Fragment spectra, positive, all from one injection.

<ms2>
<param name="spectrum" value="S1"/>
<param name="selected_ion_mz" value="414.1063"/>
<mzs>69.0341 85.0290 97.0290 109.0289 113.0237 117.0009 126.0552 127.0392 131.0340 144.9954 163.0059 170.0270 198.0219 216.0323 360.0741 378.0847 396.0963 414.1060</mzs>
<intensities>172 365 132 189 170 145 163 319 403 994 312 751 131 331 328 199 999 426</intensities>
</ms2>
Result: Ion formula probably C14H24NO11S+. Energy setting: 27.5.
Annotated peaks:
- 69.0341 C4H5O+
- 85.0290 C4H5O2+
- 97.0290 C5H5O2+
- 109.0289 C6H5O2+
- 113.0237 C5H5O3+
- 117.0009 C4H5O2S+
- 127.0392 C6H7O3+
- 131.0340 C5H7O4+
- 144.9954 C5H5O3S+
- 163.0059 C5H7O4S+
- 170.0270 C7H8NO2S+
- 198.0219 C8H8NO3S+
- 216.0323 C8H10NO4S+
- 360.0741 C14H18NO8S+
- 378.0847 C14H20NO9S+
- 396.0963 C14H22NO10S+
- 414.1060 precursor

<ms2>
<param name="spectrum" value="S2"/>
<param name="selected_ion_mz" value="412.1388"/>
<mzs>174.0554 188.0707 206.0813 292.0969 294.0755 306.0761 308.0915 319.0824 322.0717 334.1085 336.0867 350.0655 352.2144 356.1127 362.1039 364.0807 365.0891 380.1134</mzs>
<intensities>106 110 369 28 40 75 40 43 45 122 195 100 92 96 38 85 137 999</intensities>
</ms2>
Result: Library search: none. Candidate ion formulas, none certain: C22H22NO7+ (score 0.87, explains 93%). If C22H22NO7+: assigned ions: 380.1134 C21H18NO6+, 364.0807 C20H14NO6+, 356.1127 C19H18NO6+, 350.0655 C19H12NO6+, 336.0867 C19H14NO5+, 334.1085 C20H16NO4+, 322.0717 C18H12NO5+, 319.0824 C16H15O7+, 308.0915 C18H14NO4+, 306.0761 C18H12NO4+, 294.0755 C17H12NO4+, 206.0813 C11H12NO3+, 188.0707 C11H10NO2+, 174.0554 C10H8NO2+. Losses from the precursor: CH4O to 380.1134. Energy setting: 27.5.

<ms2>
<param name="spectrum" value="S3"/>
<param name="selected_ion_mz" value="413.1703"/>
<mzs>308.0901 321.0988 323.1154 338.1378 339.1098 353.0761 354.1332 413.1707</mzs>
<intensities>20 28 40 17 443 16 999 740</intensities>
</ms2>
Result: Likely formula C22H24N2O6 ([M+H]+, ion C22H25N2O6+). Energy setting: 27.5.
Annotated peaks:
- 339.1098 C19H17NO5+•
- 354.1332 C20H20NO5+
- 413.1707 precursor

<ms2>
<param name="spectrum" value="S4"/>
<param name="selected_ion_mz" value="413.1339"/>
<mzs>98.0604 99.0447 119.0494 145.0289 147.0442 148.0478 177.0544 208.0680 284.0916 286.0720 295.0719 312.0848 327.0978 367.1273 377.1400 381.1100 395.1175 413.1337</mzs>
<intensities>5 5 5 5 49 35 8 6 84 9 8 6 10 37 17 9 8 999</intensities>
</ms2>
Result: Ion formula probably C21H21N2O7+. Energy setting: 27.5.
Annotated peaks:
- 98.0604 C5H8NO+
- 99.0447 C5H7O2+
- 119.0494 C8H7O+
- 145.0289 C9H5O2+
- 147.0442 C9H7O2+
- 177.0544 C10H9O3+
- 284.0916 C16H14NO4+
- 286.0720 C15H12NO5+
- 295.0719 C16H11N2O4+
- 327.0978 C17H15N2O5+
- 381.1100 C20H17N2O6+
- 413.1337 precursor

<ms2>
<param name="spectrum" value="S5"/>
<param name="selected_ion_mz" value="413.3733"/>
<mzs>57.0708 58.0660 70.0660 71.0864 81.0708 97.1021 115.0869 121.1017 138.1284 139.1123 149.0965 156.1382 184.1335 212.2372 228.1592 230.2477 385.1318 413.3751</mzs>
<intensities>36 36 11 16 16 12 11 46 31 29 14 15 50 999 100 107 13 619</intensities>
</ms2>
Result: Ion formula probably C24H49N2O3+. Energy setting: 27.5.
Annotated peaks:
- 121.1017 C9H13+
- 184.1335 C10H18NO2+
- 212.2372 C14H30N+
- 228.1592 C12H22NO3+
- 230.2477 C14H32NO+
- 413.3751 precursor

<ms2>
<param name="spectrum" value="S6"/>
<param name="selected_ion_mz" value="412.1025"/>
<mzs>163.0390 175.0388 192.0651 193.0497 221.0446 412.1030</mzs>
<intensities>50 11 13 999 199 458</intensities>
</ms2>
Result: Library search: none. Candidate ion formulas, none certain: C21H18NO8+ (score 0.90, explains 100%). If C21H18NO8+: fragment formulas: 221.0446 C11H9O5+, 193.0497 C10H9O4+, 163.0390 C9H7O3+. Energy setting: 27.5.

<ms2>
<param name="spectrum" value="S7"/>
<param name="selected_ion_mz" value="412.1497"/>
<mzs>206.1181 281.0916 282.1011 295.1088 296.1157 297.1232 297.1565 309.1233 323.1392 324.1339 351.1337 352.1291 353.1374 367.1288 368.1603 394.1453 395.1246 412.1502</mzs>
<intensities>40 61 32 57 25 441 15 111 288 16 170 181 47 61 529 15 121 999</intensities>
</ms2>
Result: Ion formula probably C21H22N3O6+. Energy setting: 27.5.
Annotated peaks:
- 206.1181 C12H16NO2+
- 281.0916 C16H13N2O3+
- 295.1088 C17H15N2O3+
- 297.1232 C17H17N2O3+
- 309.1233 C18H17N2O3+
- 323.1392 C19H19N2O3+
- 351.1337 C20H19N2O4+
- 352.1291 C19H18N3O4+
- 367.1288 C20H19N2O5+
- 368.1603 C20H22N3O4+
- 395.1246 C21H19N2O6+
- 412.1502 precursor

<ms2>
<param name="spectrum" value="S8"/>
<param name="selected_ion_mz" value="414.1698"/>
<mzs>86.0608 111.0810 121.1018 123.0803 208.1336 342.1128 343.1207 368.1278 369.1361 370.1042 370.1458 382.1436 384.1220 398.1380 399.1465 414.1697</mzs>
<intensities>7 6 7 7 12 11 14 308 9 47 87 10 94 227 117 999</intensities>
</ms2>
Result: Ion formula probably C26H24NO4+. Energy setting: 27.5.
Annotated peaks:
- 368.1278 C24H18NO3+
- 384.1220 C24H18NO4+
- 398.1380 C25H20NO4+
- 399.1465 C25H21NO4+•
- 414.1697 precursor

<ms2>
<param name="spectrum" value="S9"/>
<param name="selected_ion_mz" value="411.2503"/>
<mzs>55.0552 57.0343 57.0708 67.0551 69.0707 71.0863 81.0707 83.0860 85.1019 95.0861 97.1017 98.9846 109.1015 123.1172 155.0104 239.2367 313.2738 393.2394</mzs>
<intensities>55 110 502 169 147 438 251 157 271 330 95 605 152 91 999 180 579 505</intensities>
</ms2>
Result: Probably LPA 16:0, C19H39O7P, as [M+H]+. Energy setting: 27.5.
Annotated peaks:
- 55.0552 C4H7+
- 57.0343 C3H5O+
- 57.0708 C4H9+
- 67.0551 C5H7+
- 69.0707 C5H9+
- 71.0863 C5H11+
- 81.0707 C6H9+
- 83.0860 C6H11+
- 85.1019 C6H13+
- 95.0861 C7H11+
- 97.1017 C7H13+
- 98.9846 H4O4P+
- 109.1015 C8H13+
- 123.1172 C9H15+
- 155.0104 C3H8O5P+
- 239.2367 C16H31O+
- 313.2738 C19H37O3+
- 393.2394 C19H38O6P+

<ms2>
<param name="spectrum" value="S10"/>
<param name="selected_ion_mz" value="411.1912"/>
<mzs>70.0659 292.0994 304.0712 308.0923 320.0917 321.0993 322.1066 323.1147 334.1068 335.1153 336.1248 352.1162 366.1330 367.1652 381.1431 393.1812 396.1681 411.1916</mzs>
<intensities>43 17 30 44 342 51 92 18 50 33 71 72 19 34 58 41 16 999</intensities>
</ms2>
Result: Likely formula C23H26N2O5 ([M+H]+, ion C23H27N2O5+). Energy setting: 27.5.

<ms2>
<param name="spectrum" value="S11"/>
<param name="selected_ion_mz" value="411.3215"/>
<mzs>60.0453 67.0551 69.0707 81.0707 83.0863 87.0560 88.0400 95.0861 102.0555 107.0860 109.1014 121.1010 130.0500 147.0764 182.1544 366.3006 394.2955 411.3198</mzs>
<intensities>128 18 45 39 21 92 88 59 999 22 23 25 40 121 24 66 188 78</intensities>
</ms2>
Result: Likely formula C23H42N2O4 ([M+H]+, ion C23H43N2O4+). Class: Carboxylic acids and derivatives. Energy setting: 27.5.
Annotated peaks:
- 60.0453 C2H6NO+
- 69.0707 C5H9+
- 87.0560 C3H7N2O+
- 88.0400 C3H6NO2+
- 95.0861 C7H11+
- 102.0555 C4H8NO2+
- 130.0500 C5H8NO3+
- 147.0764 C5H11N2O3+
- 366.3006 C22H40NO3+
- 394.2955 C23H40NO4+
- 411.3198 precursor
Ranked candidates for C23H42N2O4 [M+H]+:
- CCCCCCCCC=CCCCCCCCC(=O)NC(CC(N)=O)C(=O)OC 9%
- something else 91%

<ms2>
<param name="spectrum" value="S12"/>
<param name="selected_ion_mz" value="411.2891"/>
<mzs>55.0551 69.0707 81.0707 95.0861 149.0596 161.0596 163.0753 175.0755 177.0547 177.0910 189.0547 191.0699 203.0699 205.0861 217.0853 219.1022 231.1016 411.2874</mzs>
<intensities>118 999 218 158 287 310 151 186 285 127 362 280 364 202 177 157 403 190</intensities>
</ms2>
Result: Likely formula C27H38O3 ([M+H]+, ion C27H39O3+). Energy setting: 27.5.
Annotated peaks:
- 55.0551 C4H7+
- 69.0707 C5H9+
- 81.0707 C6H9+
- 95.0861 C7H11+
- 149.0596 C9H9O2+
- 161.0596 C10H9O2+
- 163.0753 C10H11O2+
- 175.0755 C11H11O2+
- 177.0547 C10H9O3+
- 177.0910 C11H13O2+
- 189.0547 C11H9O3+
- 191.0699 C11H11O3+
- 203.0699 C12H11O3+
- 205.0861 C12H13O3+
- 217.0853 C13H13O3+
- 219.1022 C13H15O3+
- 231.1016 C14H15O3+
- 411.2874 precursor
Ranked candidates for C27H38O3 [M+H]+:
- CC(C)=CCCC(C)=CCc1cc(C(=O)O)cc(CC=C(C)CCC=C(C)C)c1O 7%
- CC(C)=CCCC(C)=CCCC(C)=CCCC1CC(=O)c2cc(O)c(C)c(C)c2O1 4%
- something else 89%

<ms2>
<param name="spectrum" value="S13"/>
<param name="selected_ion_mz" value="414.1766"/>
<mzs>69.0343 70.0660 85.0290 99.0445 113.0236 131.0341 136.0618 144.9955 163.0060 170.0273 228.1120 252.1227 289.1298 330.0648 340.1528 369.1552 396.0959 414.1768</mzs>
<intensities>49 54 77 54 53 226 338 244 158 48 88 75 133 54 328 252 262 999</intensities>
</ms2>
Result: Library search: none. No confident formula. Losses from the precursor: CH3NO to 369.1552. Low-mass fragments fit 136.0618 C5H6N5+, 131.0341 C5H7O4+, 113.0236 C5H5O3+, 99.0445 C5H7O2+, 85.0290 C4H5O2+. Often a marker: 136.0618 (protonated adenine); isomers are possible. Energy setting: 27.5.

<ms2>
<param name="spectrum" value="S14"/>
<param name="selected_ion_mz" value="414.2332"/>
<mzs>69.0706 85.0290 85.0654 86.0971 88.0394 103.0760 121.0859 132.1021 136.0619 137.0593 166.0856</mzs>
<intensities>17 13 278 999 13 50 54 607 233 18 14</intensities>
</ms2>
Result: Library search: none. Candidate ion formulas, none certain: C17H36NO10+ (score 0.78, explains 84%). If C17H36NO10+: fragments: 121.0859 C5H13O3+, 103.0760 C5H11O2+, 85.0654 C5H9O+. Energy setting: 27.5.

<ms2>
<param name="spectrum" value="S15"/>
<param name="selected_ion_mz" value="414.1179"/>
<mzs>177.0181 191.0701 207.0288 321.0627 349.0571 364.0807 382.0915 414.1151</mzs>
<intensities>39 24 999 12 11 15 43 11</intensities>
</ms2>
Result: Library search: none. Candidate ion formulas, none certain: C21H20NO8+ (score 0.90, explains 100%). If C21H20NO8+: main product ions: 382.0915 C20H16NO7+, 207.0288 C10H7O5+. Energy setting: 27.5.

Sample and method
Organism listed for the study: Coptis chinensis
Instrument: Q Exactive
Title: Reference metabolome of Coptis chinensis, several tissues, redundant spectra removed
